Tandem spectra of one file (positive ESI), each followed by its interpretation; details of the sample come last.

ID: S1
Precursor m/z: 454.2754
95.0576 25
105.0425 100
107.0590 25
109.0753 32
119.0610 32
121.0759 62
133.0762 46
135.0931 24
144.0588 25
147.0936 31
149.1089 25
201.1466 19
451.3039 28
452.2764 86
Small ions: 133.0762 C8H9N2+, 121.0759 C7H9N2+, 109.0753 C6H9N2+. tR 243 s.

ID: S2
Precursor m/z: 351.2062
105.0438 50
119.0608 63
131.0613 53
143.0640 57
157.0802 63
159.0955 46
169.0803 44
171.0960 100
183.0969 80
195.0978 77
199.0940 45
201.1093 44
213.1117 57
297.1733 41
Losses from the precursor: 3 H2O to 297.1733. Small ions: 119.0608 C7H7N2+. tR 255 s.

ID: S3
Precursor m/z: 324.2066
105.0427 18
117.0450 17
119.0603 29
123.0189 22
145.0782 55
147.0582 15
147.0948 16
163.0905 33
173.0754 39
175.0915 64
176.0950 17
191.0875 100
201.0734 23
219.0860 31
Small ions: 123.0189 C5H3N2O2+, 119.0603 C7H7N2+, 117.0450 C7H5N2+. tR 272 s.

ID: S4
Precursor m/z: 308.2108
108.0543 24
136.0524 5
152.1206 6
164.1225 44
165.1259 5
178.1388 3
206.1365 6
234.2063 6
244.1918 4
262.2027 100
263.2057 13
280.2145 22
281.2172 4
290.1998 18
Losses from the precursor: H2O to 290.1998, CO to 280.2145. tR 278 s.

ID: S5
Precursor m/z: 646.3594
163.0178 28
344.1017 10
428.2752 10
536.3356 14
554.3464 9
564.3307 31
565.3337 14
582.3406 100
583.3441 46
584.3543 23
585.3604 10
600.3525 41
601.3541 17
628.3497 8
Losses from the precursor: CH2O2 to 600.3525, CH2O2 + H2O to 582.3406. tR 294 s.

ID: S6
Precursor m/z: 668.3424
339.2812 23
340.2805 5 "C18H39NNaO3+"
347.2102 7
578.3438 3
584.3516 5
602.3580 8
606.3392 35 "C34H49NNaO7+ (CH2O3 lost)"
607.3408 13
622.0293 6
624.3510 99 "C34H51NNaO8+ (CO2 lost)"
625.3535 42
626.3589 10
650.3307 11 "C35H49NNaO9+ (H2O lost)"
668.3405 100 "C35H51NNaO10+ precursor"
Ion formula probably C35H51NNaO10+. Confidence 0.60. tR 294 s.

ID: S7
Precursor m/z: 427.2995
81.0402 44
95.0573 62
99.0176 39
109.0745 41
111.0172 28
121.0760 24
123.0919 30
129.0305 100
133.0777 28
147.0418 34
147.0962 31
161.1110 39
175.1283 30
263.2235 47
Small ions: 123.0919 C7H11N2+, 121.0760 C7H9N2+. tR 312 s.

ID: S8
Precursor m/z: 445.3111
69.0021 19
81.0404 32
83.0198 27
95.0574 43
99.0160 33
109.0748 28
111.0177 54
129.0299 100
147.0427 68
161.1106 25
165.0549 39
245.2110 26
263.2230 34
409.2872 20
Unassigned. tR 312 s.

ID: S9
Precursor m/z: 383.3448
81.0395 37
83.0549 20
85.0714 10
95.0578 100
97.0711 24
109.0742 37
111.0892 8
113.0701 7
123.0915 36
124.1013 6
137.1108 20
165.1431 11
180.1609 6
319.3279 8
Small ions: 123.0915 C7H11N2+, 113.0701 C5H9N2O+. tR 367 s.

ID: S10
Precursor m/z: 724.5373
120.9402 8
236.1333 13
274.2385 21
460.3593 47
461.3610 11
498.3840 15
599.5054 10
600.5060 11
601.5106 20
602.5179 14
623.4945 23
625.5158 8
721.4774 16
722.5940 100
Ion formula probably C41H74NO9+. This scan alone may not settle the call. tR 391 s.

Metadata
Organism listed for the study: Several mushrooms species
Instrument: impact HD
Sample: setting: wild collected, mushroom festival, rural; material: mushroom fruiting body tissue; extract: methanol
Dataset: Mount Pisgah Mushrooms 2019 Samples
Tags: Mushrooms, Mount Pisgah
